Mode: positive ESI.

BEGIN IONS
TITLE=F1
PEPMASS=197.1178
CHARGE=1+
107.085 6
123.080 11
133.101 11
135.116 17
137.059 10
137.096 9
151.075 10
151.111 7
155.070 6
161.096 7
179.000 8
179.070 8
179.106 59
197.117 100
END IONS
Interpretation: Likely Loliolide, CC1(C)CC(O)CC2(C)OC(=O)C=C12 or a close isomer (C11H16O3, [M+H]+). Retention 0.8 min.
Assigned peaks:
- m/z 107.085 C8H11+ loss of C3H6O3
- m/z 123.080 C8H11O+ loss of C3H6O2
- m/z 133.101 C10H13+ loss of CH2O2 + H2O
- m/z 135.116 C10H15+ loss of CH2O3
- m/z 137.059 C8H9O2+ loss of C3H8O
- m/z 137.096 C9H13O+ loss of C2H4O2
- m/z 151.075 C9H11O2+ loss of C2H6O
- m/z 151.111 C10H15O+ loss of CH2O2
- m/z 155.070 C8H11O3+ loss of C3H6
- m/z 161.096 C11H13O+ loss of 2 H2O
- m/z 179.106 C11H15O2+ loss of H2O
- m/z 197.117 C11H17O3+ precursor
Candidates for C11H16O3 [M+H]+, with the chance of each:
- 0.43 Loliolide, CC1(C)CC(O)CC2(C)OC(=O)C=C12
- 0.57 something else

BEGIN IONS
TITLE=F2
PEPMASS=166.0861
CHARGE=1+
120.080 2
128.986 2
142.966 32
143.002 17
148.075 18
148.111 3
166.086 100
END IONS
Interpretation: Ion C9H12NO2+, likely [M+H]+ of C9H11NO2; structure open. Retention 0.9 min.

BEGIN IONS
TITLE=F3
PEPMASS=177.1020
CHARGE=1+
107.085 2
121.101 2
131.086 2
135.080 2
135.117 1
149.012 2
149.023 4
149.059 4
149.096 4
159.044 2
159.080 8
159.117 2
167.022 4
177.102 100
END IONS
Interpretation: Tentative composition C10H13N2O+. Retention 0.9 min.

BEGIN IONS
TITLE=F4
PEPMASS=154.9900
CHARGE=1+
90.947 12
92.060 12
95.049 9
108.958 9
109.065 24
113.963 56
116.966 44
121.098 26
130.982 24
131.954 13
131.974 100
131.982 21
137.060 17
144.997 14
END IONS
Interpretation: Reads as inorganic or metal-containing ion. Retention 0.9 min.

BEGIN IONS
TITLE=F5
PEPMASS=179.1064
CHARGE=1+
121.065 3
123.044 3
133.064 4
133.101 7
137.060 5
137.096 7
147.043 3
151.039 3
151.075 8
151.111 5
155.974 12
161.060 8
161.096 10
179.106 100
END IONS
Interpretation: Composition C11H15O2+; not identified further. Retention 0.9 min.
Assigned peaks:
- m/z 121.065 C8H9O+ loss of C3H6O
- m/z 123.044 C7H7O2+ loss of C4H8
- m/z 133.064 C9H9O+ loss of C2H6O
- m/z 133.101 C10H13+ loss of CH2O2
- m/z 137.060 C8H9O2+ loss of C3H6
- m/z 137.096 C9H13O+ loss of C2H2O
- m/z 151.075 C9H11O2+ loss of C2H4
- m/z 151.111 C10H15O+ loss of CO
- m/z 161.096 C11H13O+ loss of H2O
- m/z 179.106 C11H15O2+ precursor

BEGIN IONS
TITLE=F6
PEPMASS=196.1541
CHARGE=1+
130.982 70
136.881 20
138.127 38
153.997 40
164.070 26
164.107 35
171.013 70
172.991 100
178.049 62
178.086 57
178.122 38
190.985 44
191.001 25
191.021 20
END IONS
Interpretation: Tentative composition C8H22NO4+. This spectrum alone may not be enough to confirm it. Retention 1.0 min.

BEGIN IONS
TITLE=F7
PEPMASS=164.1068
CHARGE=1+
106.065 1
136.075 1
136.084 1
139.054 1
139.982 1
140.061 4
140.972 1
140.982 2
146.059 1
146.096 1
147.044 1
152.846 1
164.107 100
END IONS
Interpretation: Ion C10H14NO+, likely [M+H]+ of C10H13NO; structure open. Retention 1.0 min.

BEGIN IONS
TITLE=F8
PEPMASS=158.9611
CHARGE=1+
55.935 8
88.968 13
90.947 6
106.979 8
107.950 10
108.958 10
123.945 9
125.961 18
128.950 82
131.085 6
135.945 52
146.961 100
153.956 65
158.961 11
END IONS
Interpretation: Reads as inorganic or metal-containing ion. Retention 1.1 min.

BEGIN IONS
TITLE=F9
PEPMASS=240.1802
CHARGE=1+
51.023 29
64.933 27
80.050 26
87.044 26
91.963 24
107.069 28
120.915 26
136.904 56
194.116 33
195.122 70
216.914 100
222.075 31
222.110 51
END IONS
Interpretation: Composition C10H26NO5+; not identified further. This scan alone may not settle the call. Retention 1.2 min.

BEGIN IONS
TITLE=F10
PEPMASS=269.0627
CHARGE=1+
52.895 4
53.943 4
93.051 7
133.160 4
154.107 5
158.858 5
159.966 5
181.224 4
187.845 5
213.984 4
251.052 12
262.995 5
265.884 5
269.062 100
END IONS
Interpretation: Composition C10H14NaO7+; not identified further. This scan alone may not settle the call. Retention 1.3 min.

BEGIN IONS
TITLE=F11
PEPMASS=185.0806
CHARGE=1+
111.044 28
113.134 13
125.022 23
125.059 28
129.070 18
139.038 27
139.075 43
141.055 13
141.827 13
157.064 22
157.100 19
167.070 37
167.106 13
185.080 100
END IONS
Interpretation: Ion C9H13O4+, likely [M+H]+ of C9H12O4; structure open. Retention 1.5 min.
Assigned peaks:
- m/z 111.044 C6H7O2+ loss of C3H6O2
- m/z 125.022 C6H5O3+ loss of C3H8O
- m/z 125.059 C7H9O2+ loss of C2H4O2
- m/z 139.038 C7H7O3+ loss of C2H6O
- m/z 139.075 C8H11O2+ loss of CH2O2
- m/z 141.055 C7H9O3+ loss of C2H4O
- m/z 167.070 C9H11O3+ loss of H2O
- m/z 185.080 C9H13O4+ precursor

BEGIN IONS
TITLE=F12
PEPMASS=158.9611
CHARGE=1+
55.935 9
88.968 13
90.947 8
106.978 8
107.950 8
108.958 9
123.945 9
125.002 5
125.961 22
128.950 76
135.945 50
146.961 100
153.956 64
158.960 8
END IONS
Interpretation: Reads as inorganic or metal-containing ion. Retention 1.6 min.

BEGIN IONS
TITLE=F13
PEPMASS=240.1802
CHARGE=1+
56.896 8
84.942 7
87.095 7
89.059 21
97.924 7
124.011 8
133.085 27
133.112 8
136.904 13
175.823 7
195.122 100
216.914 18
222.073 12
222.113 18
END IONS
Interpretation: Ion C10H26NO5+, likely [M+NH4]+ of C10H22O5; structure open. Likely class: Organooxygen compounds. This scan alone may not settle the call. Retention 1.6 min.
Assigned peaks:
- m/z 89.059 C4H9O2+
- m/z 195.122 C8H19O5+ loss of C2H7N
Candidates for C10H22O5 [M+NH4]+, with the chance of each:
- 0.39 3,6,9,12-Tetraoxatetradecan-1-ol, CCOCCOCCOCCOCCO
- 0.61 something else

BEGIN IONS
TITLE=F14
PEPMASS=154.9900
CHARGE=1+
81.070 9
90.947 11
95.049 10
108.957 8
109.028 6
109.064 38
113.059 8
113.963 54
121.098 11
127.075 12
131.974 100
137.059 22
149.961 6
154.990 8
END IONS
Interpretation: Probably not a sample metabolite as such: iron adduct ion, FeC4H7N2O+. Retention 1.6 min.

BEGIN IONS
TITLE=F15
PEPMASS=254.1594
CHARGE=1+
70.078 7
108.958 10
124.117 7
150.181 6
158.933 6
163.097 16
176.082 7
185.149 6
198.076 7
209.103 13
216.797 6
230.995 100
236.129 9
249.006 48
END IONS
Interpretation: Composition C10H24NO6+; not identified further. This scan alone may not settle the call. Retention 1.7 min.

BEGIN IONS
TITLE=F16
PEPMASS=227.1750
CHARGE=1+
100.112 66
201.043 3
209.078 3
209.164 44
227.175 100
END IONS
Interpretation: [M+H]+ of C12H22N2O2; best candidate, uncertain: 1,8-diazacyclotetradecane-2,7-dione, O=C1CCCCC(=O)NCCCCCCN1. Retention 1.7 min.
Assigned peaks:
- m/z 100.112 C6H14N+
- m/z 209.164 C12H21N2O+ loss of H2O
- m/z 227.175 C12H23N2O2+ precursor
Candidates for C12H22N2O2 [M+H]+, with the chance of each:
- 0.63 1,8-diazacyclotetradecane-2,7-dione, O=C1CCCCC(=O)NCCCCCCN1
- 0.37 something else

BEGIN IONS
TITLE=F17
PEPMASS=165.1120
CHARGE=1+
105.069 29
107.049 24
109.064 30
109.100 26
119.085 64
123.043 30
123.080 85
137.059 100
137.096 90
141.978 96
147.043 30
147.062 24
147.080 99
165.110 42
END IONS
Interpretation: Composition C7H17O4+; not identified further. This scan alone may not settle the call. Retention 1.8 min.

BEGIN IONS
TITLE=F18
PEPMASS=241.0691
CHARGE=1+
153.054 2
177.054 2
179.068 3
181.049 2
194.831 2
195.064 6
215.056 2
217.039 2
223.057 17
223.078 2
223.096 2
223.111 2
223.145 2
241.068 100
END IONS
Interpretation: Ion C9H14NaO6+, likely [M+Na]+ of C9H14O6; structure open. Retention 1.9 min.
Assigned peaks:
- m/z 153.054 C8H9O3+ loss of CH5NaO3
- m/z 179.068 C8H12NaO3+ loss of CH2O3
- m/z 181.049 C9H9O4+ loss of H5NaO2
- m/z 223.057 C9H12NaO5+ loss of H2O
- m/z 241.068 C9H14NaO6+ precursor

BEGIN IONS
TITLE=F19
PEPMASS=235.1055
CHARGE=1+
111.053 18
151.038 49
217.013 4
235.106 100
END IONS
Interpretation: Ion C10H16N2NaO3+, likely [M+Na]+ of C10H16N2O3; structure open. This ion alone may not settle the call. Retention 1.9 min.
Assigned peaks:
- m/z 111.053 C3H8N2NaO+
- m/z 151.038 C8H7O3+ loss of C2H9N2Na
- m/z 235.106 C10H16N2NaO3+ precursor

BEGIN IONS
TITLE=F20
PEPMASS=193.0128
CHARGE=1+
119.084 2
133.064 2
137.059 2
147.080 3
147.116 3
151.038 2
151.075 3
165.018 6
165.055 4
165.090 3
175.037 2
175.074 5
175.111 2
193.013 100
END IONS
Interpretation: Tentative composition C9H5O5+. This scan alone may not settle the call. Retention 1.9 min.

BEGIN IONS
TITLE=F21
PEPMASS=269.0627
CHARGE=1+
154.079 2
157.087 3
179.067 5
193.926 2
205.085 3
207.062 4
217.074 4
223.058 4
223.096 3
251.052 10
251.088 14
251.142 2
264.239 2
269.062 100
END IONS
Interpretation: Tentative composition C10H14NaO7+. Retention 1.9 min.

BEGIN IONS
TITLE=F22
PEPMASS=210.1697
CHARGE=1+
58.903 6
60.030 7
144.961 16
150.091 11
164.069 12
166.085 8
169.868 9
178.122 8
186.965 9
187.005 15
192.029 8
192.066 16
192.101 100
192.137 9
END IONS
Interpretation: Tentative composition C9H24NO4+. This ion alone may not settle the call. Retention 1.9 min.

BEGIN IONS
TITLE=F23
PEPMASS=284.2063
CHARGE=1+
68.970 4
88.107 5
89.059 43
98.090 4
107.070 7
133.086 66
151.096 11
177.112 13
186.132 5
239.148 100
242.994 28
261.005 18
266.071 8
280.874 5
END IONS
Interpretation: Ion C12H30NO6+, likely [M+NH4]+ of C12H26O6; structure open. Likely class: Organooxygen compounds. Retention 2.0 min.
Assigned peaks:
- m/z 89.059 C4H9O2+
- m/z 107.070 C4H11O3+
- m/z 133.086 C6H13O3+
- m/z 151.096 C6H15O4+
- m/z 239.148 C10H23O6+ loss of C2H7N
Candidates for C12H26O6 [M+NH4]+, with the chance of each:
- 0.41 3,6,9,12,15-Pentaoxaheptadecan-1-ol, CCOCCOCCOCCOCCOCCO
- 0.59 something else

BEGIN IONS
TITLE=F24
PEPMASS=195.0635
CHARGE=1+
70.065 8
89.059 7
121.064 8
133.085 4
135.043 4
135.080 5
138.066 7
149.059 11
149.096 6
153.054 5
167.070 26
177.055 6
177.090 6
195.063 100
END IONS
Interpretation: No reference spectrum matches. No confident formula. Mass differences fit C2H4O2 to 135.043, C2H2O3 to 121.064. Small ions: 153.054 C8H9O3+, 138.066 C6H8N3O+, 121.064 C8H9O+, 89.059 C4H9O2+. Often a marker: 89.059 (polyethylene glycol unit); isomers are possible. Retention 2.1 min.

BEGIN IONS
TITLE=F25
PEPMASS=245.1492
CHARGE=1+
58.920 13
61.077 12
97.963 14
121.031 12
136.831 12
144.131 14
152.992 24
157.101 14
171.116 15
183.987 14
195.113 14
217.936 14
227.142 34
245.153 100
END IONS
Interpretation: Composition C11H21N2O4+; not identified further. This scan alone may not settle the call. Retention 2.2 min.

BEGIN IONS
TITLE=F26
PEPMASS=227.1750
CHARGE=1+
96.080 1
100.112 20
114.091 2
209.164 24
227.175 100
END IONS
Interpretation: [M+H]+ of C12H22N2O2; best candidate, uncertain: 1,8-diazacyclotetradecane-2,7-dione, O=C1CCCCC(=O)NCCCCCCN1. Retention 2.2 min.
Assigned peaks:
- m/z 96.080 C6H10N+
- m/z 100.112 C6H14N+
- m/z 114.091 C6H12NO+
- m/z 209.164 C12H21N2O+ loss of H2O
- m/z 227.175 C12H23N2O2+ precursor
Candidates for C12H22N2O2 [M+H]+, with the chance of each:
- 0.62 1,8-diazacyclotetradecane-2,7-dione, O=C1CCCCC(=O)NCCCCCCN1
- 0.38 something else

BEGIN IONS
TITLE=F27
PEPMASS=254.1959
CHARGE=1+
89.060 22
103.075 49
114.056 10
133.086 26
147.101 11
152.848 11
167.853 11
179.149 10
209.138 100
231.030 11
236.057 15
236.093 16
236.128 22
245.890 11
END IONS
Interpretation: Ion C11H28NO5+, likely [M+NH4]+ of C11H24O5; structure open. This scan alone may not settle the call. Retention 2.5 min.
Assigned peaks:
- m/z 89.060 C4H9O2+
- m/z 103.075 C5H11O2+
- m/z 133.086 C6H13O3+
- m/z 209.138 C9H21O5+ loss of C2H7N
Candidates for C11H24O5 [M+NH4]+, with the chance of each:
- 0.11 1-[2-[2-(2-ethoxyethoxy)ethoxy]ethoxy]-2-methoxyethane, CCOCCOCCOCCOCCOC
- 0.89 something else

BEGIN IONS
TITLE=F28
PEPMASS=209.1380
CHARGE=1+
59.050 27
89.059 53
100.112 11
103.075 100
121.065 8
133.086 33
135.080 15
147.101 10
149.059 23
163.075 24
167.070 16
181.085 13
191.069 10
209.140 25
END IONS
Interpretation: [M+H]+ of C9H20O5; best candidate, uncertain: COCCOCCOCCOCCO. Likely class: Organooxygen compounds. This scan alone may not settle the call. Retention 2.6 min.
Assigned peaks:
- m/z 59.050 C3H7O+
- m/z 89.059 C4H9O2+
- m/z 103.075 C5H11O2+
- m/z 121.065 C8H9O+ loss of CH12O4
- m/z 133.086 C6H13O3+ loss of C3H8O2
- m/z 147.101 C7H15O3+ loss of C2H6O2
- m/z 209.140 C9H21O5+ precursor
Candidates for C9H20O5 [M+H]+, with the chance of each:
- 0.65 COCCOCCOCCOCCO
- 0.35 something else

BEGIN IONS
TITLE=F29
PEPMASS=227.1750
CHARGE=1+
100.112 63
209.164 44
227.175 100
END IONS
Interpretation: [M+H]+ of C12H22N2O2; best candidate, uncertain: 1,8-diazacyclotetradecane-2,7-dione, O=C1CCCCC(=O)NCCCCCCN1. Retention 2.6 min.
Assigned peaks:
- m/z 100.112 C6H14N+
- m/z 209.164 C12H21N2O+ loss of H2O
- m/z 227.175 C12H23N2O2+ precursor
Candidates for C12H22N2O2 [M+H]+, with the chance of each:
- 0.64 1,8-diazacyclotetradecane-2,7-dione, O=C1CCCCC(=O)NCCCCCCN1
- 0.36 something else

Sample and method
Source given for the study: environmental samples
Mass spectrometer: LTQ Orbitrap Elite
Material: sea spray aerosol on filter
Study: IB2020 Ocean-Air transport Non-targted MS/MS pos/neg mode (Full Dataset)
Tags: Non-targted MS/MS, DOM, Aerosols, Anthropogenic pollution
